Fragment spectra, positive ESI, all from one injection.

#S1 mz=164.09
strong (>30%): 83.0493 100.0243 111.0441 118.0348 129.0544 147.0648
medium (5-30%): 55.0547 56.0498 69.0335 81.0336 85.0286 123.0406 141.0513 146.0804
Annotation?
Not annotated. Elutes at 9.8 min.

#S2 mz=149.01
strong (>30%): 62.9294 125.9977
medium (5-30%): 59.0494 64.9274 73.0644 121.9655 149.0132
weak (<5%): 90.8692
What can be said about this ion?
Unknown. Elutes at 9.8 min.

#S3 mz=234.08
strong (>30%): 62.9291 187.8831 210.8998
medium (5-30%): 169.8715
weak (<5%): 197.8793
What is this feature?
Reads as inorganic or metal-containing ion. Elutes at 9.8 min.

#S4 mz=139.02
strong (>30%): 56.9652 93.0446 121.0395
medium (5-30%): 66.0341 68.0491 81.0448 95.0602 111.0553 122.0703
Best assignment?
Low-mass fragments fit 93.0446 C5H5N2+, 66.0341 C4H4N+. Elutes at 9.8 min.

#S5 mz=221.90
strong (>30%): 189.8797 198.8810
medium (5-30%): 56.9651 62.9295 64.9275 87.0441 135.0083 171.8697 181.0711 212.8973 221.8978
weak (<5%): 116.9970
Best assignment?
Reads as inorganic or metal-containing ion. Elutes at 9.8 min.

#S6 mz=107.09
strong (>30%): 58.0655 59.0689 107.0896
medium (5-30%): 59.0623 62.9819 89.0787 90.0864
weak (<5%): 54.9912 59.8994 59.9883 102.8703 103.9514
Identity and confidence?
Best ion formula, uncertain: C4H12NO2+. The selected precursor is its M+1 isotope peak. Elutes at 9.8 min.

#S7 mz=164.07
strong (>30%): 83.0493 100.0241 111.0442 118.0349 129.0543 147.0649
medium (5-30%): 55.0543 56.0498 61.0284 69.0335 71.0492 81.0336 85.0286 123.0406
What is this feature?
Low-mass fragments fit 111.0442 C6H7O2+, 85.0286 C4H5O2+, 83.0493 C5H7O+, 81.0336 C5H5O+, 71.0492 C4H7O+, 69.0335 C4H5O+, 61.0284 C2H5O2+, 56.0498 C3H6N+, 55.0543 C4H7+. Elutes at 9.8 min.

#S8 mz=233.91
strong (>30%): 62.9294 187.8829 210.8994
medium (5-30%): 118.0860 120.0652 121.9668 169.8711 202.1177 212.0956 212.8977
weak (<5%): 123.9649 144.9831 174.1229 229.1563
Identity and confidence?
Reads as inorganic or metal-containing ion. Elutes at 9.9 min.

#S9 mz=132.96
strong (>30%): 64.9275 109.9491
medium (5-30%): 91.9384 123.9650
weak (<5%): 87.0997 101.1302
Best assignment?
Reads as inorganic or metal-containing ion. Elutes at 9.9 min.

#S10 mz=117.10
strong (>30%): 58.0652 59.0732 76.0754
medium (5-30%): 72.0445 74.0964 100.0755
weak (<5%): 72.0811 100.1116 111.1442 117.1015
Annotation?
Low-mass fragments fit 76.0754 C3H10NO+. Elutes at 9.9 min.

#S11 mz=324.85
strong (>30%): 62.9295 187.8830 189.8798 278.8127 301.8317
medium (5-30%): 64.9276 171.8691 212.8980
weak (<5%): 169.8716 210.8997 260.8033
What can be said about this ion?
Reads as inorganic or metal-containing ion. Elutes at 9.9 min.

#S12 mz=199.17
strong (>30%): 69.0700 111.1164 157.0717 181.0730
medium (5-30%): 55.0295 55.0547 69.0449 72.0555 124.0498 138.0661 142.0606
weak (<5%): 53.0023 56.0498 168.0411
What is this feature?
Low-mass fragments fit 111.1164 C8H15+, 69.0700 C5H9+, 55.0547 C4H7+. Elutes at 9.9 min.

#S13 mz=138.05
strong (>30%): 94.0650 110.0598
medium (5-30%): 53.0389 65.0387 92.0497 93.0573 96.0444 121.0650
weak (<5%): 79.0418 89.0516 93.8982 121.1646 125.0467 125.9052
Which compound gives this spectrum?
Low-mass fragments fit 65.0387 C5H5+. Elutes at 9.9 min.

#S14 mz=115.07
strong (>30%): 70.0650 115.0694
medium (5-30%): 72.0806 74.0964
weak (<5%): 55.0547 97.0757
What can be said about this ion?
Not annotated. Elutes at 9.9 min.

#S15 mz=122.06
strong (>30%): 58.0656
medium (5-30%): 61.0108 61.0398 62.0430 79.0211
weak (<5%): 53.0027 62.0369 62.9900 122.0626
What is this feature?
Low-mass fragments fit 58.0656 C3H8N+. Elutes at 9.9 min.

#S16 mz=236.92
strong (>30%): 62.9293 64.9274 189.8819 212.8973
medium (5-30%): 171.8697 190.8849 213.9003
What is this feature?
Reads as inorganic or metal-containing ion. Elutes at 9.9 min.

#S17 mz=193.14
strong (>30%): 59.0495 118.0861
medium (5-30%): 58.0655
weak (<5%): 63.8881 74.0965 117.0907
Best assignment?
Low-mass fragments fit 118.0861 C5H12NO2+. Elutes at 9.9 min.

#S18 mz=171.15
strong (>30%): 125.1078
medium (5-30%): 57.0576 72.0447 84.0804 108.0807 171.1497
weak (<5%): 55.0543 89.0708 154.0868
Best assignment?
Low-mass fragments fit 125.1078 C7H13N2+, 84.0804 C5H10N+, 72.0447 C3H6NO+. Elutes at 9.9 min.

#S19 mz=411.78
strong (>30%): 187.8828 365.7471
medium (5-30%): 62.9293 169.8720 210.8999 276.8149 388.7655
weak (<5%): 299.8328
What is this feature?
Reads as inorganic or metal-containing ion. Elutes at 10.0 min.

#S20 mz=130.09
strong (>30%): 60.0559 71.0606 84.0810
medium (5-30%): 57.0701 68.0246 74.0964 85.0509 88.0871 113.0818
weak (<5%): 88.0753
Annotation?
Unassigned. Elutes at 10.0 min.

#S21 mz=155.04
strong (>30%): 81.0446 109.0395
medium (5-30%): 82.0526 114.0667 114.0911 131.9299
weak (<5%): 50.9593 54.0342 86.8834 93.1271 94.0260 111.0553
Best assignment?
Low-mass fragments fit 81.0446 C4H5N2+. Elutes at 10.0 min.

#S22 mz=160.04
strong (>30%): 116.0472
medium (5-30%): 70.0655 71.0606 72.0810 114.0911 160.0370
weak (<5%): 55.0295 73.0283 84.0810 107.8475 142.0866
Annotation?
Low-mass fragments fit 71.0606 C3H7N2+. Elutes at 10.0 min.

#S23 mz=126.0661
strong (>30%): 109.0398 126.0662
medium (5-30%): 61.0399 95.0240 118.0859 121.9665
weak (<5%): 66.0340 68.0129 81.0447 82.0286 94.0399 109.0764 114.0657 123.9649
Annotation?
Low-mass fragments fit 109.0398 C5H5N2O+, 95.0240 C4H3N2O+. Elutes at 10.0 min.

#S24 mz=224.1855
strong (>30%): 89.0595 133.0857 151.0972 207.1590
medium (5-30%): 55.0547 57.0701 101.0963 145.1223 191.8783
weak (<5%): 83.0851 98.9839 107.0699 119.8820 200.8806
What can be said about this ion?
Unassigned. Elutes at 10.0 min.

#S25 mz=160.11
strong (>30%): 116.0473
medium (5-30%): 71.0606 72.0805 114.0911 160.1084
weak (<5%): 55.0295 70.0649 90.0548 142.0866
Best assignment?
Low-mass fragments fit 72.0805 C4H10N+, 71.0606 C3H7N2+. Elutes at 10.0 min.

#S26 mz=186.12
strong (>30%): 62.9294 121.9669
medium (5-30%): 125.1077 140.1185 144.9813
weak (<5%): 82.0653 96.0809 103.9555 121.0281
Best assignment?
Low-mass fragments fit 125.1077 C7H13N2+. Elutes at 10.0 min.

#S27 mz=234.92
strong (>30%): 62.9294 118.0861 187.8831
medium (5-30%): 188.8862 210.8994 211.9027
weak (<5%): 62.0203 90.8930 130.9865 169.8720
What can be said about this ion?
Reads as inorganic or metal-containing ion. Elutes at 10.0 min.

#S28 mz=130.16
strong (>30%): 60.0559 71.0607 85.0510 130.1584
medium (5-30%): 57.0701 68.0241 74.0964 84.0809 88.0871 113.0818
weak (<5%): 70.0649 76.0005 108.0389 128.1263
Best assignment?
Low-mass fragments fit 74.0964 C4H12N+, 57.0701 C4H9+. Elutes at 10.1 min.

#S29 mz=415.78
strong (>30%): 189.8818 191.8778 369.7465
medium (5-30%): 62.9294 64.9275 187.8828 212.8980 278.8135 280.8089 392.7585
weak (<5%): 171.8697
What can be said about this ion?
Reads as inorganic or metal-containing ion. Elutes at 10.1 min.

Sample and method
Species: Homo sapiens
Acquired on: Q Exactive
Smoking: NonSmoker
Method: pHILIC, Q Exactive, positive mode MS/MS
Clinical group: resistant hypertension patients
Material: urine
Extract: chloroform/methanol/water (1:3:1)
Title: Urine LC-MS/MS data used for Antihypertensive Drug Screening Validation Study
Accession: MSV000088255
